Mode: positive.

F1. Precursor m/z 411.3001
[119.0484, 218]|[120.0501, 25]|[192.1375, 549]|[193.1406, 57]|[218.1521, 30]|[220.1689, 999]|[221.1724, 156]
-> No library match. Formula candidates: C26H39N2O2+ (score 0.77, explains 69%). If right, neutral C26H38N2O2, [M+H]+. Under C26H39N2O2+: main product ions: 220.1689 C14H22NO+, 192.1375 C12H18NO+, 119.0484 C8H7O+. Retention time: 298 s.

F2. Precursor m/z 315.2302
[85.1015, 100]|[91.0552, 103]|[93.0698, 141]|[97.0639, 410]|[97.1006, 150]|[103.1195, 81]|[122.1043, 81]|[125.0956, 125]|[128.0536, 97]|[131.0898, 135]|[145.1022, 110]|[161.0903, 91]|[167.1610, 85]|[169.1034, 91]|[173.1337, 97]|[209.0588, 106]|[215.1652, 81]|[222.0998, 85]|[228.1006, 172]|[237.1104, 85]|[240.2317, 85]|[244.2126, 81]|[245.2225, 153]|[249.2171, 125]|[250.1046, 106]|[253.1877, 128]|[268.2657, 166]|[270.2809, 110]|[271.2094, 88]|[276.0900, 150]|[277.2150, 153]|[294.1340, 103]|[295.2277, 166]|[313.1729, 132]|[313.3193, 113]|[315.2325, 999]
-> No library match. No formula scored well. Small ions: 125.0956 C8H13O+, 97.1006 C7H13+, 93.0698 C7H9+, 85.1015 C6H13+. Retention time: 323 s.

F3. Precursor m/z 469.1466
[89.0598, 122] <C4H9O2+>|[123.0860, 122]|[124.0809, 92]|[133.0706, 99]|[133.0851, 102] <C6H13O3+>|[145.1079, 148] <C5H13N4O+>|[157.1001, 155] <C12H13+>|[176.0312, 108]|[179.0373, 306]|[179.1423, 108]|[192.1399, 108]|[235.1052, 263]|[275.0847, 99]|[275.1586, 122]|[276.0886, 329] <C17H12N2O2+•>|[279.1464, 131]|[279.1898, 135]|[294.0972, 999]|[307.0920, 174] <C15H11N6O2+>|[312.0984, 108]|[323.2646, 99]|[327.1917, 95]|[342.1664, 99]|[353.0952, 112] <C13H15N5O7+•>|[371.2017, 102]|[395.1191, 105] <C19H17N5O5+•>|[409.1172, 99]|[410.1309, 112] <C19H18N6O5+•>|[415.2491, 95]|[427.1350, 522] <C19H19N6O6+>|[428.1411, 233]|[450.8455, 115]|[453.3181, 95]|[467.2154, 408]|[467.2964, 585]|[469.1432, 581] <precursor>
-> Tentatively COC(=O)CN(CC(=O)OC)c1ccc(N=Nc2ccc([N+](=O)[O-])cc2C#N)c(NC(C)=O)c1 (C21H20N6O7, [M+H]+). This scan alone may not settle the call. (p = 0.65). Retention time: 309 s.
Possible structures for C21H20N6O7 [M+H]+ (probability): COC(=O)CN(CC(=O)OC)c1ccc(N=Nc2ccc([N+](=O)[O-])cc2C#N)c(NC(C)=O)c1 65% | none of these 35%
